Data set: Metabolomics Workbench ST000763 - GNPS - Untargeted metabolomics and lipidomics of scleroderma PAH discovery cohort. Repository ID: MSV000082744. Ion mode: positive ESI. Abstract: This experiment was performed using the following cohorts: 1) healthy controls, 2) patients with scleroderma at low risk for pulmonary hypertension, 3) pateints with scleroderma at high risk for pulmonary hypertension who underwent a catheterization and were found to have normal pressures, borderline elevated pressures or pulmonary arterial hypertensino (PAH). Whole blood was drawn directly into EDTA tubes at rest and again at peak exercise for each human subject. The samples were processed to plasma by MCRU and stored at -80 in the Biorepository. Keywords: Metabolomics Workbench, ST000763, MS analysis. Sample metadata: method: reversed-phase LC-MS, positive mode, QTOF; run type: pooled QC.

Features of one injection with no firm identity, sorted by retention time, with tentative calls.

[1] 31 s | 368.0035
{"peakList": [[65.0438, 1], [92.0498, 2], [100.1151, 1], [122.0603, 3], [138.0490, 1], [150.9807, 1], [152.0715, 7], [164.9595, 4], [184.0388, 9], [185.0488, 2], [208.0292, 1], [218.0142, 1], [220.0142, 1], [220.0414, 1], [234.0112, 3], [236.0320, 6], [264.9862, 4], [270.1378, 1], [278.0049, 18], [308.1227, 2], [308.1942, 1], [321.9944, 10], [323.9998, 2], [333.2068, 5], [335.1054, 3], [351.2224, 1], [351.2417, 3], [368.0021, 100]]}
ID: Small ions: 152.0715 C8H10NO2+, 92.0498 C6H6N+.

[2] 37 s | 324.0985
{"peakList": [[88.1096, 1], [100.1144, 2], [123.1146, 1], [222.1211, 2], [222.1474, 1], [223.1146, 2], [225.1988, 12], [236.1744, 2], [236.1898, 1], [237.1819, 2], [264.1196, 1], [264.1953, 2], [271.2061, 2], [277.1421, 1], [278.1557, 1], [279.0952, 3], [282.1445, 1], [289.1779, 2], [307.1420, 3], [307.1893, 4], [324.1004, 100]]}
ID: Ion formula C17H19KNO3+; adduct and structure open. This ion alone may not settle the call.

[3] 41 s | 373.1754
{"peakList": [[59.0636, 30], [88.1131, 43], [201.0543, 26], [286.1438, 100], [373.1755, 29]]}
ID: Best ion formula, uncertain: C20H25N2O5+. Estimated probability 0.56.
Peak formulas, by exact mass: 373.1755 C20H25N2O5+ precursor; 286.1438 C17H20NO3+; 201.0543 C12H9O3+; 88.1131 C5H14N+

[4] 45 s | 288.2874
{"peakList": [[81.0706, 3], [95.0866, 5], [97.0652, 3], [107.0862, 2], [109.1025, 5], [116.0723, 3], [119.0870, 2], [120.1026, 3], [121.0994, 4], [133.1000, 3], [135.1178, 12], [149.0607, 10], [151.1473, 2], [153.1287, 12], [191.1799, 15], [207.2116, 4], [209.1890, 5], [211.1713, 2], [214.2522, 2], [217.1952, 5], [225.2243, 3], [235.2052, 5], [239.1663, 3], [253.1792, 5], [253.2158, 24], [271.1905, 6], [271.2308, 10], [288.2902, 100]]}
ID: Best ion formula, uncertain: C17H38NO2+.

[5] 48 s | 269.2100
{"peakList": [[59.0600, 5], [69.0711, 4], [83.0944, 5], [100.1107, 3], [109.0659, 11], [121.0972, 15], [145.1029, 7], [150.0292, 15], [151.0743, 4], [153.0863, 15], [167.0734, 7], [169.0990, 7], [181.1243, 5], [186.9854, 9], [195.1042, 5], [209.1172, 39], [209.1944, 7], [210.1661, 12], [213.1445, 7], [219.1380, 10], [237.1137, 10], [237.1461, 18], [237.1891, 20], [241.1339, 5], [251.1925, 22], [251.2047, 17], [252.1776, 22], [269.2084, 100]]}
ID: Small ions: 59.0600 C2H7N2+.

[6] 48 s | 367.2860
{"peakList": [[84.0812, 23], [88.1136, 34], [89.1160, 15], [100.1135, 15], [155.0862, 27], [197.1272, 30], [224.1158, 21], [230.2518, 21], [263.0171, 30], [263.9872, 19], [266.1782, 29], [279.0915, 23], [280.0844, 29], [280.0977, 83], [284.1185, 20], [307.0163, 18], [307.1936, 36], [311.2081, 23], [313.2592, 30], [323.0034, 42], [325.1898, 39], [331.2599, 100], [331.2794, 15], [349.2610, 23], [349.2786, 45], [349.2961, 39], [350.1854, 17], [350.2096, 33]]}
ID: Small ions: 155.0862 C12H11+, 84.0812 C5H10N+. Possible markers: 84.0812 (lysine or pipecolate immonium).

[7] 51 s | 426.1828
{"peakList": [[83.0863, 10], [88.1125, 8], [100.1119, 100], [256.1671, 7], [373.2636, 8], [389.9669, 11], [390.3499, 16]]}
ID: Small ions: 100.1119 C6H14N+, 88.1125 C5H14N+, 83.0863 C6H11+. Candidate ion formulas, none certain: C23H28N3O3S+ (59% of fragment height); C24H29NO4P+ (59% of fragment height).

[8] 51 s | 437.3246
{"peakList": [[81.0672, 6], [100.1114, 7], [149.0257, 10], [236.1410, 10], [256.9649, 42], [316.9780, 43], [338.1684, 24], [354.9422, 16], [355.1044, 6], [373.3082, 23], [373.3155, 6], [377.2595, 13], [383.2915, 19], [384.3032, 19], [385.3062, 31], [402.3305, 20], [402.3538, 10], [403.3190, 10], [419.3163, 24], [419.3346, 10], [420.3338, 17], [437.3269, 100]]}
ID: Mass differences fit H2O to 419.3163. Small ions: 100.1114 C6H14N+.

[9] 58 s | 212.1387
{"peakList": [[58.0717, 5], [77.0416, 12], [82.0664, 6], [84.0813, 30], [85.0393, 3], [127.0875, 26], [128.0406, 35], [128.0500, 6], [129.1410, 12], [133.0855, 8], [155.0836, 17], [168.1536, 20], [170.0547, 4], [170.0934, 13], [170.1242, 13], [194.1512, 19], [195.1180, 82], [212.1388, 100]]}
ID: Mass differences fit C3H6 to 170.0934. Small ions: 127.0875 C6H11N2O+, 84.0813 C5H10N+. Possible markers: 84.0813 (lysine or pipecolate immonium).

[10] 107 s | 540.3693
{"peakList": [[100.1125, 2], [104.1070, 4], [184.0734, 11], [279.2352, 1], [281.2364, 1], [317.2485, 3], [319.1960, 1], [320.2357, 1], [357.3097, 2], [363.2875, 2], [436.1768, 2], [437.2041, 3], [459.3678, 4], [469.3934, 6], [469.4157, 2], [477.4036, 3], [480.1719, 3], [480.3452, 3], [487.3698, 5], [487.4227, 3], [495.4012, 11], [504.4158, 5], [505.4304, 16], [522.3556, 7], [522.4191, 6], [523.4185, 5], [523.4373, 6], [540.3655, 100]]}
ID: Small ions: 104.1070 C5H14NO+, 100.1125 C6H14N+. Possible markers: 104.1070 (choline).

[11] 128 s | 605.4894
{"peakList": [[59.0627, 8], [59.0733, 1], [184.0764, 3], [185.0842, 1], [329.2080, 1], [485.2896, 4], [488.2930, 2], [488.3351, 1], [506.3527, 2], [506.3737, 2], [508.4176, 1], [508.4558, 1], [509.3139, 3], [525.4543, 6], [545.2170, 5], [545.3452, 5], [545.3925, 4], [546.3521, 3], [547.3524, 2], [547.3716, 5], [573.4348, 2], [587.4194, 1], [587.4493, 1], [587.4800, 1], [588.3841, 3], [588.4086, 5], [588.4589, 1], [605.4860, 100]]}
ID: Mass differences fit H2O to 587.4800.

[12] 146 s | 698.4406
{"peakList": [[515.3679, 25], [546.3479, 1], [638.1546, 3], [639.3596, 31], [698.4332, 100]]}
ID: Candidate ion formulas, none certain: C44H60NO6+ (79% of fragment height).

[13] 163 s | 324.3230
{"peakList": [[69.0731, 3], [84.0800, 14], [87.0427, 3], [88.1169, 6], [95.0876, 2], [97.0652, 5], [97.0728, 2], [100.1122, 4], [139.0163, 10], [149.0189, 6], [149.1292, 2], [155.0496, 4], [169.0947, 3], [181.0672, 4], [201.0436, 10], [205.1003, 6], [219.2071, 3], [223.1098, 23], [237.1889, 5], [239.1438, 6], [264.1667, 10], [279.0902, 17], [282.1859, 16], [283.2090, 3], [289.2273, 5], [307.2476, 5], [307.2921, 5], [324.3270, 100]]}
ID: Small ions: 100.1122 C6H14N+, 97.0652 C6H9O+, 84.0800 C5H10N+. Possible markers: 84.0800 (lysine or pipecolate immonium).

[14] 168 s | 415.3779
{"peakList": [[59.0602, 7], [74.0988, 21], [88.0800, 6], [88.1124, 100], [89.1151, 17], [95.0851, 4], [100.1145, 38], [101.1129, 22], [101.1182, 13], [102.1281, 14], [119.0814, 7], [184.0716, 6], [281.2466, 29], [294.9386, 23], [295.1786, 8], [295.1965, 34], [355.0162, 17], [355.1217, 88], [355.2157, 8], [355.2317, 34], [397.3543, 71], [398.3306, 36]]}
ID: Small ions: 119.0814 C4H11N2O2+, 102.1281 C6H16N+, 88.1124 C5H14N+, 59.0602 C2H7N2+.

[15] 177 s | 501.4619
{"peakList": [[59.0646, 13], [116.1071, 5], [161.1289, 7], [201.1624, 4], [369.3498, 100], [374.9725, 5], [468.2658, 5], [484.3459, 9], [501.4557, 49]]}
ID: Candidate ion formulas, none certain: C29H61N2O4+ (49% of fragment height).

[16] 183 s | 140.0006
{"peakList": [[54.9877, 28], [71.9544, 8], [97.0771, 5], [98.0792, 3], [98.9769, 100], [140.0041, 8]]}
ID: Likely inorganic or metal-containing ion. Estimated probability 0.80.

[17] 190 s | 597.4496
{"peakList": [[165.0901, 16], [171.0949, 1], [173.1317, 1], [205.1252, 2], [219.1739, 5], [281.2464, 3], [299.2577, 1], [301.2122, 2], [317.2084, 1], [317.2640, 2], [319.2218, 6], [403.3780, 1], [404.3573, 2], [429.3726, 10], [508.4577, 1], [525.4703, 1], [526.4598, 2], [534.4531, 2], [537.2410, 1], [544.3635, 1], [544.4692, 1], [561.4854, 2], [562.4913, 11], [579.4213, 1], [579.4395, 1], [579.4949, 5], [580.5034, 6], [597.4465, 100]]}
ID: Best ion formula, uncertain: C36H62NaO5+. This ion alone may not settle the call.

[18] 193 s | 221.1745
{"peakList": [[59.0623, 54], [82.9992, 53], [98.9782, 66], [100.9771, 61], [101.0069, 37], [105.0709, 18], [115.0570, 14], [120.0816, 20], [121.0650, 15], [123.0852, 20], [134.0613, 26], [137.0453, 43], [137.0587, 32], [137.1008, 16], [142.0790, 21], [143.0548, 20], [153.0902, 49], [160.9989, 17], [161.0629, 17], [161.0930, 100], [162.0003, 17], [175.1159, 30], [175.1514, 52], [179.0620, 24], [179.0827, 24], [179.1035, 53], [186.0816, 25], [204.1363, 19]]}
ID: No confident match or formula.

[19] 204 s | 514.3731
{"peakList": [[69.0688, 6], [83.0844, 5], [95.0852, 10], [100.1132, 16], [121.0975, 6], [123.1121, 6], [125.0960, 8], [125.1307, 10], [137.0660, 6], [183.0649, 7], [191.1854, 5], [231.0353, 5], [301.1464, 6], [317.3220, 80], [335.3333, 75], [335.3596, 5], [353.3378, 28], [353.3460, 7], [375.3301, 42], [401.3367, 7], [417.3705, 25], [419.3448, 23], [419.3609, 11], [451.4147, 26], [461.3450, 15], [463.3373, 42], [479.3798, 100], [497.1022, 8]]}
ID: Best ion formula, uncertain: C28H52NO7+.
